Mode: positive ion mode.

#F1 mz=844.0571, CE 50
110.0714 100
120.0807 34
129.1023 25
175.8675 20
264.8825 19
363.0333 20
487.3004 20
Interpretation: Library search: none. No confident formula. By mass alone: 129.1023 C6H13N2O+, 120.0807 C8H10N+, 110.0714 C5H8N3+. tR 787 s.

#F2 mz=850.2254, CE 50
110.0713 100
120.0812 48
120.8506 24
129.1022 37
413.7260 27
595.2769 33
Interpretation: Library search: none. No confident formula. By mass alone: 129.1022 C6H13N2O+, 110.0713 C5H8N3+. The spectrum may be mixed. tR 806 s.

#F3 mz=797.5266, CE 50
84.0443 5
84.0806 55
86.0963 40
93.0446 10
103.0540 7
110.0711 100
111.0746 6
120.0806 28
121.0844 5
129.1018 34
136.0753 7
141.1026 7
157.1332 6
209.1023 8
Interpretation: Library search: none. No confident formula. By mass alone: 157.1332 C8H17N2O+, 136.0753 C8H10NO+, 129.1018 C6H13N2O+, 120.0806 C8H10N+, 110.0711 C5H8N3+, 103.0540 C8H7+, 93.0446 C5H5N2+, 86.0963 C5H12N+, 84.0806 C5H10N+, 84.0443 C4H6NO+. The spectrum may be mixed. tR 814 s.

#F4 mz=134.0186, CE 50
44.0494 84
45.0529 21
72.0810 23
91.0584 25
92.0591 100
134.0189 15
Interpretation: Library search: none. No confident formula. The spectrum may be mixed. tR 540 s.

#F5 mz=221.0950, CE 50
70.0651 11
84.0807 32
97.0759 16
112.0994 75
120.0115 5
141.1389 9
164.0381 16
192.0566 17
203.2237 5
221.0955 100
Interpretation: [M+H-H2O]+ of C8H18N2O4S; best candidate, uncertain: 4-(2-Hydroxyethyl)-1-piperazineethanesulfonic acid, O=S(=O)(O)CCN1CCN(CCO)CC1. tR 586 s.
Chance of each structure: 4-(2-Hydroxyethyl)-1-piperazineethanesulfonic acid, O=S(=O)(O)CCN1CCN(CCO)CC1 as [M+H-H2O]+, p=66%; C=CN1CCN(CCS(=O)(=O)O)CC1 as [M+H]+ (in silico), p=3%; something else, p=31%
Fragment ions: m/z 70.0651 C4H8N+; m/z 84.0807 C5H10N+; m/z 97.0759 C5H9N2+; m/z 120.0115 C3H6NO2S+; m/z 141.1389 C8H17N2+; m/z 164.0381 C5H10NO3S+; m/z 221.0955 precursor

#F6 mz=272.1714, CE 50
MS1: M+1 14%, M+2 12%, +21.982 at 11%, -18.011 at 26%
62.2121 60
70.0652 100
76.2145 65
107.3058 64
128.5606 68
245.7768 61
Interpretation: Best ion formula, uncertain: C11H22N5O3+. A better scan would help confirm this. Some main peaks are unassigned, so the spectrum may be mixed. tR 757 s.

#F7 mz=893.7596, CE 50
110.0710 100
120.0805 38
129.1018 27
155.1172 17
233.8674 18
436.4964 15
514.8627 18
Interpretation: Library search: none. No confident formula. By mass alone: 129.1018 C6H13N2O+, 120.0805 C8H10N+, 110.0710 C5H8N3+. tR 755 s.

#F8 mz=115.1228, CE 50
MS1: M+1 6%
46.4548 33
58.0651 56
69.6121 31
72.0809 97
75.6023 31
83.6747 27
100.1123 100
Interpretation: Ion formula C6H15N2+; adduct and structure open. tR 561 s.

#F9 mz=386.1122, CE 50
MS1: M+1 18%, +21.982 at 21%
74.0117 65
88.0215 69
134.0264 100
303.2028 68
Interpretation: [M+H]+ of C14H19N5O6S, probably NC(CCSCC1OC(n2cnc3c(O)ncnc32)C(O)C1O)C(=O)O. tR 630 s.
Chance of each structure for C14H19N5O6S [M+H]+: NC(CCSCC1OC(n2cnc3c(O)ncnc32)C(O)C1O)C(=O)O, p=76%; something else, p=24%
Fragment ions: m/z 88.0215 C3H6NS+; m/z 134.0264 C4H8NO2S+ (*SCCC(N)C(=O)O)

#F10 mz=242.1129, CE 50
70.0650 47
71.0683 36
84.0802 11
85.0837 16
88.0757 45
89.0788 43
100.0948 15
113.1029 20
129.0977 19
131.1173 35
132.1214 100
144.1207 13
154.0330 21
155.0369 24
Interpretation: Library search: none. No confident formula. By mass alone: 88.0757 C4H10NO+, 84.0802 C5H10N+, 70.0650 C4H8N+. The spectrum may be mixed. tR 585 s.

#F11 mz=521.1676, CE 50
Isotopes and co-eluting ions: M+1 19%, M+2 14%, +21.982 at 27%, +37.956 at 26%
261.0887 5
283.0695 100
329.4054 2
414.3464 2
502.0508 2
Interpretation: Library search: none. No confident formula. tR 574 s.

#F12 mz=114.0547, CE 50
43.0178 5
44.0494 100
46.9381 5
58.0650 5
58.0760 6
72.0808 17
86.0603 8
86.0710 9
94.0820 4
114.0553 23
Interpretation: Ion formula C5H8NO2+; adduct and structure open. The spectrum may be mixed. tR 646 s.
Chance of each structure: N-acetylalanine, CC(=O)NC(C)C(=O)O as [M+H-H2O]+, p=27%; 1-methylpyrrole-2,4-diol, Cn1cc(O)cc1O as [M+H]+, p=4%; something else, p=69%
Fragment ions: m/z 43.0178 C2H3O+; m/z 44.0494 C2H6N+; m/z 58.0650 C3H8N+; m/z 86.0603 C4H8NO+; m/z 114.0553 precursor

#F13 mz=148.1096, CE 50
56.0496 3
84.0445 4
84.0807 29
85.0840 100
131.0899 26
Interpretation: Best ion formula, uncertain: C8H15NNa+. This ion alone may not settle the call. Some main peaks are unassigned, so the spectrum may be mixed. The spectrum may be mixed. tR 805 s.

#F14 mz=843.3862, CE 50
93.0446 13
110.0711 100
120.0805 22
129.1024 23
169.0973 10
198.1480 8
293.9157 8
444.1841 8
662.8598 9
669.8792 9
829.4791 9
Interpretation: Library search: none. No confident formula. By mass alone: 169.0973 C8H13N2O2+, 129.1024 C6H13N2O+, 120.0805 C8H10N+, 110.0711 C5H8N3+, 93.0446 C5H5N2+. The spectrum may be mixed. tR 817 s.

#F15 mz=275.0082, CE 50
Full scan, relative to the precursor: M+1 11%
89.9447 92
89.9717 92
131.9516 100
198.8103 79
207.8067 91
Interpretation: Likely inorganic or metal-containing ion. tR 625 s.

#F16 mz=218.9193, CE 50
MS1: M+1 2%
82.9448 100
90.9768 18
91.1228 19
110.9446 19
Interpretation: Likely inorganic or metal-containing ion. tR 522 s.

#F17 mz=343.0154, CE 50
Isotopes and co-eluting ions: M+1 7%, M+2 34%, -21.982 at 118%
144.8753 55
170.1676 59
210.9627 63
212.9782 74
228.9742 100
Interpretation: Likely inorganic or metal-containing ion. tR 612 s.

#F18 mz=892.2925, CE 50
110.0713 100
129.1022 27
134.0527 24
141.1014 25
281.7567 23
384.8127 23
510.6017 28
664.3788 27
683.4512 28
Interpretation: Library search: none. No confident formula. By mass alone: 129.1022 C6H13N2O+, 110.0713 C5H8N3+. tR 747 s.

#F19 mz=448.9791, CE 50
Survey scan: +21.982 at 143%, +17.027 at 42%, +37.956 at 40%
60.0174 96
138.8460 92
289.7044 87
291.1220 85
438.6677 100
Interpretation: Likely inorganic or metal-containing ion. tR 710 s.

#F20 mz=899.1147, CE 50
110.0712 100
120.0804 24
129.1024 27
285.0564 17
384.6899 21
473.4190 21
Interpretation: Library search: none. No confident formula. By mass alone: 129.1024 C6H13N2O+, 120.0804 C8H10N+, 110.0712 C5H8N3+. The spectrum may be mixed. tR 810 s.

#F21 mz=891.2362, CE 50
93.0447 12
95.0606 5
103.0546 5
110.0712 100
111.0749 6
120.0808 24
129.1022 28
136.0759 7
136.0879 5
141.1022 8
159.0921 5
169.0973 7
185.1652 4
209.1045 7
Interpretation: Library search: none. No confident formula. By mass alone: 169.0973 C8H13N2O2+, 141.1022 C7H13N2O+, 136.0759 C8H10NO+, 129.1022 C6H13N2O+, 120.0808 C8H10N+, 110.0712 C5H8N3+, 95.0606 C5H7N2+, 93.0447 C5H5N2+. The spectrum may be mixed. tR 807 s.

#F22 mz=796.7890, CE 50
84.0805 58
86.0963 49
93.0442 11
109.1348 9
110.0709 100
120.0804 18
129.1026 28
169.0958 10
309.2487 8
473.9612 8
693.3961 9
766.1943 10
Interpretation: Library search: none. No confident formula. By mass alone: 129.1026 C6H13N2O+, 120.0804 C8H10N+, 110.0709 C5H8N3+, 93.0442 C5H5N2+, 86.0963 C5H12N+, 84.0805 C5H10N+. The spectrum may be mixed. tR 739 s.

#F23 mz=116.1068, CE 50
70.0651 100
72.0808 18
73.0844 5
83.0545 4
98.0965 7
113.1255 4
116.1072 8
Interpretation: Ion formula C6H14NO+; adduct and structure open. A better scan would help confirm this. The spectrum may be mixed. tR 649 s.
Fragment ions: m/z 70.0651 C4H8N+; m/z 72.0808 C4H10N+; m/z 98.0965 C6H12N+; m/z 116.1072 precursor

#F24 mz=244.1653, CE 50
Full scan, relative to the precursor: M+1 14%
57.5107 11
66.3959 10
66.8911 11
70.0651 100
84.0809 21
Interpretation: Best ion formula, uncertain: C11H22N3O3+. tR 764 s.
Chance of each structure for C11H21N3O3 [M+H]+: prolyllysine, NCCCCC(NC(=O)C1CCCN1)C(=O)O, p=28%; something else, p=72%
Fragment ions: m/z 70.0651 C4H8N+; m/z 84.0809 C5H10N+

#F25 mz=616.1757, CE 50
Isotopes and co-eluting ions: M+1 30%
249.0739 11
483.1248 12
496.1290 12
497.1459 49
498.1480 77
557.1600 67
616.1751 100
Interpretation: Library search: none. Ranked ion formulas (unconfirmed): C35H29F3NO4S+ (100% of fragment height). tR 738 s.

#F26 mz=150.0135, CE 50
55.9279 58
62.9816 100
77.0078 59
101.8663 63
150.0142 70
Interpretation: Likely inorganic or metal-containing ion. tR 620 s.

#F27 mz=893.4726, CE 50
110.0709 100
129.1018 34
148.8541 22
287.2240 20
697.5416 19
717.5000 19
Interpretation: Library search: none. No confident formula. By mass alone: 129.1018 C6H13N2O+, 110.0709 C5H8N3+. The spectrum may be mixed. tR 786 s.

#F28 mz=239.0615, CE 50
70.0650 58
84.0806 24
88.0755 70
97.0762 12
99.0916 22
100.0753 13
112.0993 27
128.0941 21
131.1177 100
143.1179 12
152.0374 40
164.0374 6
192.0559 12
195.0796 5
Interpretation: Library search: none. No confident formula. By mass alone: 100.0753 C5H10NO+, 97.0762 C5H9N2+, 84.0806 C5H10N+, 70.0650 C4H8N+. The spectrum may be mixed. tR 581 s.

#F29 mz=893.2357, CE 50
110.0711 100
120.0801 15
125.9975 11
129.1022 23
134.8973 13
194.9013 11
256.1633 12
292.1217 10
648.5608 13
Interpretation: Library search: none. No confident formula. By mass alone: 129.1022 C6H13N2O+, 110.0711 C5H8N3+. The spectrum may be mixed. tR 759 s.

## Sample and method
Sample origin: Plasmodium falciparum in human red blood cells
MS platform: Thermo Orbitrap Exploris 240
This injection: health: infected; material: red blood cells; strain: PfD7-GFP; time: 12 h; treatment: vehicle (DMSO); chromatography: HILIC; Atlantis Premier BEH Z-HILIC (100 x 2.1mm, 1.7um)
Title: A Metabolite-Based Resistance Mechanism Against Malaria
